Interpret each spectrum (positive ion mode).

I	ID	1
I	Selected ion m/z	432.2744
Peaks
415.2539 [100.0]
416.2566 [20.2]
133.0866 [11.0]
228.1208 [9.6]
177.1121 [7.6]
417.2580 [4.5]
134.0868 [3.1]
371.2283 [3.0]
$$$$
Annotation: [M+NH4]+ of C18H38O10; best candidate, uncertain: Nonaethylene glycol, OCCOCCOCCOCCOCCOCCOCCOCCOCCO. Retention 157 s.
Ranked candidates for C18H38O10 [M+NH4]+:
  Nonaethylene glycol, OCCOCCOCCOCCOCCOCCOCCOCCOCCO: 0.65
  something else: 0.35

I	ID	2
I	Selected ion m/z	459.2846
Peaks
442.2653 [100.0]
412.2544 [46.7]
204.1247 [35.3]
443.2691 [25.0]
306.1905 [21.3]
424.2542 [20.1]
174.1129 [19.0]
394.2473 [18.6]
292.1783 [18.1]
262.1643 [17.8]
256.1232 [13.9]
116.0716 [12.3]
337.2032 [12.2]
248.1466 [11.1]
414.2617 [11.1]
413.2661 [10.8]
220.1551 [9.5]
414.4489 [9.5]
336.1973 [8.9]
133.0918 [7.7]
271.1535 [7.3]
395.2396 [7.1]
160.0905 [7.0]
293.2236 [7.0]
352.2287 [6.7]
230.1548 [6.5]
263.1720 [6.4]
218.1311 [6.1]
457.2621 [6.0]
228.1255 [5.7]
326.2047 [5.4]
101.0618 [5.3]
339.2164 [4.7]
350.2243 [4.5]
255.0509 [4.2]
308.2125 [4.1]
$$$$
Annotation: Mass differences fit CH3NO to 414.2617. Low-mass fragments fit 116.0716 C5H10NO2+. Retention 148 s.

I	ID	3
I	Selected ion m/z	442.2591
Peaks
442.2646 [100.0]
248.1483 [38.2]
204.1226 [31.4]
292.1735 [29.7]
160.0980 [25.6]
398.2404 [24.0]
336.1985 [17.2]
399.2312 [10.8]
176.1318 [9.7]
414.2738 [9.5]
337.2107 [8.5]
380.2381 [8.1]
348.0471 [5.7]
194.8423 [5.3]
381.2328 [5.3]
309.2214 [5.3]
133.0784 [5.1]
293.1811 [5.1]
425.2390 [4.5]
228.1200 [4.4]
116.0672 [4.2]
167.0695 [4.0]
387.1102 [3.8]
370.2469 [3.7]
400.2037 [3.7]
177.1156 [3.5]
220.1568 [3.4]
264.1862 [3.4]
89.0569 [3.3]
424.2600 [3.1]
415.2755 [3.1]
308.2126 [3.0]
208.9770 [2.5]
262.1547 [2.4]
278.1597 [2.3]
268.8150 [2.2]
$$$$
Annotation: Ion formula probably C19H40NO10+. A better scan would help confirm this. Retention 150 s.
Ranked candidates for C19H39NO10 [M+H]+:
  O=CN(CCOCCOCCOCCO)CCOCCOCCOCCOCCO (in silico): 0.12
  something else: 0.88

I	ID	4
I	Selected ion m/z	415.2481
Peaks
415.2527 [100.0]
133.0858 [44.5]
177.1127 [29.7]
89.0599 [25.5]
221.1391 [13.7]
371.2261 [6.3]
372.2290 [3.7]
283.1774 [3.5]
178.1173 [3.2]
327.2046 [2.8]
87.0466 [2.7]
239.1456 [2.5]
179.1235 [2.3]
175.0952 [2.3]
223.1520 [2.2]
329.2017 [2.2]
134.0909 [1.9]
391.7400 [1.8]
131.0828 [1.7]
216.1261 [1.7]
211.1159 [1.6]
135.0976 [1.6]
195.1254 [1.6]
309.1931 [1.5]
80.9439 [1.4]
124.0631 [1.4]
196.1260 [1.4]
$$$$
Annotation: Likely Nonaethylene glycol, OCCOCCOCCOCCOCCOCCOCCOCCOCCO (C18H38O10, [M+H]+). A better scan would help confirm this. Retention 156 s.
Ranked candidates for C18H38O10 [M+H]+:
  Nonaethylene glycol, OCCOCCOCCOCCOCCOCCOCCOCCOCCO: 0.73
  OCCOCCOCCOCC(COCCO)COCCOCCOCCO: 0.06
  OCCOCCOCCOCCOCCOCC(O)CCC(CO)(CO)CO: 0.03
  something else: 0.18

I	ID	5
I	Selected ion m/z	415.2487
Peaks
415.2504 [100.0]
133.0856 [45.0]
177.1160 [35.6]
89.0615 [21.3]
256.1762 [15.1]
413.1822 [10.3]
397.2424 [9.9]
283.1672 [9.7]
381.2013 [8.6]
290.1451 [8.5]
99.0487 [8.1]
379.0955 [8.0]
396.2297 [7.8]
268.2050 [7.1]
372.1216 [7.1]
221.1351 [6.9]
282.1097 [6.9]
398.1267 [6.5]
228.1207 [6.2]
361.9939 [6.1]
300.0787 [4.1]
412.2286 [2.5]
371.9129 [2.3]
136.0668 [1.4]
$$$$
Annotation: Ion formula C18H39O10+; adduct and structure open. A better scan would help confirm this. Retention 157 s.

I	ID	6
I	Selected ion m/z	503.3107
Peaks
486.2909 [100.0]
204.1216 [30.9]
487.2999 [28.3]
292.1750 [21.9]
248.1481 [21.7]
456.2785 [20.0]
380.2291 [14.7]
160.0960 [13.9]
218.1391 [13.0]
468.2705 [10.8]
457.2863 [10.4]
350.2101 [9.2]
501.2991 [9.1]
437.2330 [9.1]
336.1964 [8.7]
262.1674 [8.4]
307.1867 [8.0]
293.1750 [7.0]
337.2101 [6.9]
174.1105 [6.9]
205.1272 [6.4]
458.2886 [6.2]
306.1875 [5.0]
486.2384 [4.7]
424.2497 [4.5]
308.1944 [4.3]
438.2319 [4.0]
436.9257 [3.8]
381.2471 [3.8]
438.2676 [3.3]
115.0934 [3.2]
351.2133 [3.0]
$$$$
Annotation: Ion formula probably C22H47O12+. A better scan would help confirm this. Some main peaks are unassigned, so the spectrum may be mixed. Retention 155 s.

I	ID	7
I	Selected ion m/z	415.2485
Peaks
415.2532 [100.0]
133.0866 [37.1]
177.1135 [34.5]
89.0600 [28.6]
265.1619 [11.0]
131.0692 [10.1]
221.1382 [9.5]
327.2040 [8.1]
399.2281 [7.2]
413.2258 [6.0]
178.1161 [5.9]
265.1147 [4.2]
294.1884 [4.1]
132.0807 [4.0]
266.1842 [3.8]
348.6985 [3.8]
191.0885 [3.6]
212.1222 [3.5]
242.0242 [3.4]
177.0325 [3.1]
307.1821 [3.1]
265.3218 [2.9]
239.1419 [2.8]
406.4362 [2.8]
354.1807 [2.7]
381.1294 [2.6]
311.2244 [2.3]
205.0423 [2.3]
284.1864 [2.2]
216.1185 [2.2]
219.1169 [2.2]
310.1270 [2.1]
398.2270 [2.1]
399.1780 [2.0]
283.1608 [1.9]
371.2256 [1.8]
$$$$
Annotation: Likely Nonaethylene glycol, OCCOCCOCCOCCOCCOCCOCCOCCOCCO (C18H38O10, [M+H]+). A better scan would help confirm this. Retention 153 s.
Ranked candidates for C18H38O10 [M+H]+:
  Nonaethylene glycol, OCCOCCOCCOCCOCCOCCOCCOCCOCCO: 0.76
  OCCOCCOCCOCC(COCCO)COCCOCCOCCO: 0.05
  OCCOCCOCCOCCOCCOCC(O)CCC(CO)(CO)CO: 0.03
  something else: 0.16

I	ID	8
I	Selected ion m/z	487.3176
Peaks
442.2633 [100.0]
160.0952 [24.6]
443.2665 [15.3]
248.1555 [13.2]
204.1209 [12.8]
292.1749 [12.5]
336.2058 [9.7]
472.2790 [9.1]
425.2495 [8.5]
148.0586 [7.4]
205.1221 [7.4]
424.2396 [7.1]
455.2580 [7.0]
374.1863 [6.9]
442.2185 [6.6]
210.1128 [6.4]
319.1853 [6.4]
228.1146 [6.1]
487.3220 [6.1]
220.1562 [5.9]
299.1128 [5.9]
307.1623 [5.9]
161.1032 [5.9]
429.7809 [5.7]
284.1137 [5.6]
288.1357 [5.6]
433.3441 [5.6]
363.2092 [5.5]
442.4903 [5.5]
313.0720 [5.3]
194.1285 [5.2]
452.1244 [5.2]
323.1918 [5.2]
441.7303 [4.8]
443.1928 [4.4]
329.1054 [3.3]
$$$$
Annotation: Mass differences fit C2H7N to 442.2633. Candidate ion formulas, none certain: C28H43N2O5+ (score 0.14, explains 80%). Retention 148 s.

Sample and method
Sample origin: Homo sapiens
Mass spectrometer: maXis
Preparation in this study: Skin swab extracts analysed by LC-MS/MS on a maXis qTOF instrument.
Sample: material: skin swab extract
Study: skin swabs
Accession: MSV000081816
